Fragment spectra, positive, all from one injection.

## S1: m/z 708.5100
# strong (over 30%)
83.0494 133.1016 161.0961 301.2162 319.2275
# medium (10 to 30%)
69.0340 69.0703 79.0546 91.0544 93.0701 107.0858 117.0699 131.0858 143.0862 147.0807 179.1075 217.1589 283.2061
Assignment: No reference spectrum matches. No formula scored well. By mass alone: 143.0862 C11H11+, 133.1016 C10H13+, 131.0858 C10H11+, 117.0699 C9H9+, 107.0858 C8H11+, 93.0701 C7H9+, 91.0544 C7H7+, 79.0546 C6H7+, 69.0703 C5H9+, 69.0340 C4H5O+. Commonly read as 91.0544 (benzyl or tropylium), though other structures fit. Observed at 4.5 min.

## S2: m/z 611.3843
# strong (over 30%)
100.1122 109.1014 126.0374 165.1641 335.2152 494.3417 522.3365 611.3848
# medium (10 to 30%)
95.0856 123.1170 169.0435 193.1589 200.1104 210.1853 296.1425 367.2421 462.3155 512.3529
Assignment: Likely CCCC(CCC(C)C1OC(=O)C(C)NC(=O)C(C(C)CC)N(C)C(=O)C2(C)CSC(=N2)C(C)NC(=O)C1(C)C)OC or a close isomer (C31H54N4O6S, [M+H]+). Class: Peptidomimetics. Observed at 4.6 min.
Possible structures for C31H54N4O6S [M+H]+ (probability): CCCC(CCC(C)C1OC(=O)C(C)NC(=O)C(C(C)CC)N(C)C(=O)C2(C)CSC(=N2)C(C)NC(=O)C1(C)C)OC, p=74%; not listed, p=26%
Peaks: m/z 95.0856 C7H11+; m/z 100.1122 C6H14N+; m/z 109.1014 C8H13+; m/z 123.1170 C9H15+; m/z 126.0374 C6H8NS+; m/z 165.1641 C12H21+; m/z 169.0435 C7H9N2OS+; m/z 193.1589 C13H21O+; m/z 200.1104 C10H18NOS+; m/z 210.1853 C13H24NO+; m/z 335.2152 C19H31N2OS+; m/z 367.2421 C20H35N2O2S+; m/z 462.3155 C26H44N3O2S+ (loss of C5H11NO4); m/z 494.3417 C27H48N3O3S+ (loss of C4H7NO3); m/z 512.3529 C27H50N3O4S+ (loss of C4H5NO2); m/z 522.3365 C28H48N3O4S+ (loss of C3H7NO2); m/z 611.3848 precursor

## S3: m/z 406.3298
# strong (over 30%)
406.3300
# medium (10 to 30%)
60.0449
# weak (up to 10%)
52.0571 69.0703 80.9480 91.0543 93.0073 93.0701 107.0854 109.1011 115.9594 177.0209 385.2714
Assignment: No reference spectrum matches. Ranked ion formulas (unconfirmed): C25H44NO3+, score 0.33. By mass alone: 109.1011 C8H13+, 107.0854 C8H11+, 93.0701 C7H9+, 91.0543 C7H7+, 69.0703 C5H9+, 60.0449 C2H6NO+. Observed at 5.1 min.

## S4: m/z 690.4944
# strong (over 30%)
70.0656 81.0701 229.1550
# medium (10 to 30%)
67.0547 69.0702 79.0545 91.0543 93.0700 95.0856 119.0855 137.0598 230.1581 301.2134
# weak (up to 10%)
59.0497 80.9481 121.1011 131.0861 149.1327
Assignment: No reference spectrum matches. No formula scored well. By mass alone: 149.1327 C11H17+, 131.0861 C10H11+, 121.1011 C9H13+, 119.0855 C9H11+, 95.0856 C7H11+, 93.0700 C7H9+, 91.0543 C7H7+, 81.0701 C6H9+, 79.0545 C6H7+, 70.0656 C4H8N+, 69.0702 C5H9+, 67.0547 C5H7+, 59.0497 C3H7O+. Commonly read as 70.0656 (proline immonium), though other structures fit. Observed at 5.2 min.

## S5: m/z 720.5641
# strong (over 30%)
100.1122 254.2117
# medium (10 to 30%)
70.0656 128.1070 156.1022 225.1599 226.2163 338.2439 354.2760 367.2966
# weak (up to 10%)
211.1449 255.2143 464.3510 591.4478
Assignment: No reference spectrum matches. No formula scored well. By mass alone: 100.1122 C6H14N+, 70.0656 C4H8N+. Observed at 5.4 min.

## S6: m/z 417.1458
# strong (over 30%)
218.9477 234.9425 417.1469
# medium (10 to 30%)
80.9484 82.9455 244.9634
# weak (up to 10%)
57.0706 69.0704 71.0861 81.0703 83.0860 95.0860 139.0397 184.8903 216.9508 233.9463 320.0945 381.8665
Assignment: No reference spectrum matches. No formula scored well. By mass alone: 139.0397 C7H7O3+, 95.0860 C7H11+, 83.0860 C6H11+, 81.0703 C6H9+, 71.0861 C5H11+, 69.0704 C5H9+, 57.0706 C4H9+. Observed at 5.6 min.

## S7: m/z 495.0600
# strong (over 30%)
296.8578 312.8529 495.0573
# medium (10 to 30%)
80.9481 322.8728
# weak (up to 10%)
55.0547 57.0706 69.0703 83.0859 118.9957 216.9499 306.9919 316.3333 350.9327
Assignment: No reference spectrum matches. No formula scored well. By mass alone: 83.0859 C6H11+, 69.0703 C5H9+, 57.0706 C4H9+. Observed at 5.8 min.

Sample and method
Source given for the study: environmental samples
Mass spectrometer: Q Exactive
Preparation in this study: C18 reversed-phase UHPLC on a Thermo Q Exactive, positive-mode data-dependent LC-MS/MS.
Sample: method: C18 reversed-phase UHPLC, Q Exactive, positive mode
Project: EMP 500 Metabolomics
